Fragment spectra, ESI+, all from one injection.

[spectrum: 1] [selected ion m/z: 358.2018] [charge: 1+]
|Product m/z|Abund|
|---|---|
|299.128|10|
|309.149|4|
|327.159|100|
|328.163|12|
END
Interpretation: Tentative composition C21H28NO4+. Retention 406 s.
Fragment ions: 299.128 C18H19O4+ | 309.149 C20H21O3+ | 327.159 C20H23O4+

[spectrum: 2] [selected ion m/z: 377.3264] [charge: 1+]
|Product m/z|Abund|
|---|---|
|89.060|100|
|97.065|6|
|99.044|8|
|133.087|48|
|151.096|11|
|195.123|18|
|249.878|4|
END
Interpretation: Tentatively 2-[2-[2-(2-tridecoxyethoxy)ethoxy]ethoxy]ethanol, CCCCCCCCCCCCCOCCOCCOCCOCCO or a related isomer (C21H44O5, [M+H]+). Likely class: Organooxygen compounds. Retention 406 s.
Fragment ions: 97.065 C6H9O+ | 99.044 C5H7O2+ | 151.096 C6H15O4+ | 195.123 C8H19O5+
Chance of each structure for C21H44O5 [M+H]+: 2-[2-[2-(2-tridecoxyethoxy)ethoxy]ethoxy]ethanol, CCCCCCCCCCCCCOCCOCCOCCOCCO (0.42) | other (0.58)

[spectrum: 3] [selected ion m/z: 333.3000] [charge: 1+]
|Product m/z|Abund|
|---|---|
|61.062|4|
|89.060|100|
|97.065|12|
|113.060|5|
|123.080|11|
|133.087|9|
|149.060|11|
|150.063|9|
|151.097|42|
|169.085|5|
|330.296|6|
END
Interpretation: Tentatively 2-[2-(2-tridecoxyethoxy)ethoxy]ethanol, CCCCCCCCCCCCCOCCOCCOCCO or a related isomer (C19H40O4, [M+H]+). Retention 407 s.
Fragment ions: 97.065 C6H9O+ | 113.060 C6H9O2+ | 151.097 C6H15O4+
Chance of each structure for C19H40O4 [M+H]+: 2-[2-(2-tridecoxyethoxy)ethoxy]ethanol, CCCCCCCCCCCCCOCCOCCOCCO (0.65) | 2-[2-[2-(11-methyldodecoxy)ethoxy]ethoxy]ethanol, CC(C)CCCCCCCCCCOCCOCCOCCO (0.03) | other (0.32)

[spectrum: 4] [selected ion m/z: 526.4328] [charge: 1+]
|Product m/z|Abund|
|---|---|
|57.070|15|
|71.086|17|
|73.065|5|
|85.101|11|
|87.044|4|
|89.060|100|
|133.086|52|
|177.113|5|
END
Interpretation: Tentatively CCCCCCCCCCCCCOCCOCCOCCOCCOCCOCCOCCO or a related isomer (C27H56O8, [M+NH4]+). Retention 408 s.
Fragment ions: 57.070 C4H9+ | 71.086 C5H11+ | 73.065 C4H9O+ | 85.101 C6H13+ | 87.044 C4H7O2+
Chance of each structure for C27H56O8 [M+NH4]+: CCCCCCCCCCCCCOCCOCCOCCOCCOCCOCCOCCO (0.69) | CC(C)CCCCCCCCCCOCCOCCOCCOCCOCCOCCOCCO (0.04) | other (0.27)

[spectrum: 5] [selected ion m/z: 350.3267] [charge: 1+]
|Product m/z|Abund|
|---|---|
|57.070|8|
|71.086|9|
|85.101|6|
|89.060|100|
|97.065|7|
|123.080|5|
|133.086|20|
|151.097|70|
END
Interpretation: Tentatively 2-[2-(2-tridecoxyethoxy)ethoxy]ethanol, CCCCCCCCCCCCCOCCOCCOCCO or a related isomer (C19H40O4, [M+NH4]+). Retention 411 s.
Fragment ions: 57.070 C4H9+ | 71.086 C5H11+ | 85.101 C6H13+ | 97.065 C6H9O+ | 151.097 C6H15O4+
Chance of each structure for C19H40O4 [M+NH4]+: 2-[2-(2-tridecoxyethoxy)ethoxy]ethanol, CCCCCCCCCCCCCOCCOCCOCCO (0.56) | 2-[2-[2-(11-methyldodecoxy)ethoxy]ethoxy]ethanol, CC(C)CCCCCCCCCCOCCOCCOCCO (0.07) | other (0.37)

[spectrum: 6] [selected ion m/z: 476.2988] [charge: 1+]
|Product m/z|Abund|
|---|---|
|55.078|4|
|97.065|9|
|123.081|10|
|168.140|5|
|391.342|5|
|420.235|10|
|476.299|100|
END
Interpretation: Tentative composition C25H43NNaO6+. This scan alone may not settle the call. Retention 415 s.
Fragment ions: 97.065 C6H9O+ | 420.235 C21H35NNaO6+ | 476.299 precursor

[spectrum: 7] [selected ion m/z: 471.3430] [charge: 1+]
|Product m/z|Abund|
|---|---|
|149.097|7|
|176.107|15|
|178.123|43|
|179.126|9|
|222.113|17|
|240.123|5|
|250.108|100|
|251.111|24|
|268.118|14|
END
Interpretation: Tentative composition C25H47N2O6+. Another ion of the same compound would help confirm this. Retention 416 s.
Fragment ions: 149.097 C10H13O+ | 176.107 C11H14NO+ | 178.123 C11H16NO+ | 222.113 C12H16NO3+ | 240.123 C12H18NO4+ | 250.108 C13H16NO4+

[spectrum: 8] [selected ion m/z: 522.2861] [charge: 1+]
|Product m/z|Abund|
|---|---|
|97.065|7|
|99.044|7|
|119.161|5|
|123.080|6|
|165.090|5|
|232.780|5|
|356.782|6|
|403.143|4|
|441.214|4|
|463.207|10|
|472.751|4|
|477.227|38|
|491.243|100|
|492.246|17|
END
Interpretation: Mass differences fit CH5N to 491.243, C2H7N to 477.227. Candidate ion formulas, none certain: C31H40NO6+ 0.54. Assuming C31H40NO6+: main product ions: 491.243 C30H35O6+, 477.227 C29H33O6+, 165.090 C10H13O2+, 99.044 C5H7O2+, 97.065 C6H9O+. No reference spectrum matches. Retention 417 s.

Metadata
Organism or sample type: Homo sapiens
Mass spectrometer: Q Exactive
Preparation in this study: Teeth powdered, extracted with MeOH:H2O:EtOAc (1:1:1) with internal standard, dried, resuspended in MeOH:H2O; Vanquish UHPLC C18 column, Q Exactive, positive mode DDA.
Sample metadata: treatment: peroxymonosulfate bleaching; material: tooth crown (enamel and dentin); method: C18 LC-MS/MS positive mode DDA, Q Exactive
Dataset: phase 3 300 human teeth samples
Keywords: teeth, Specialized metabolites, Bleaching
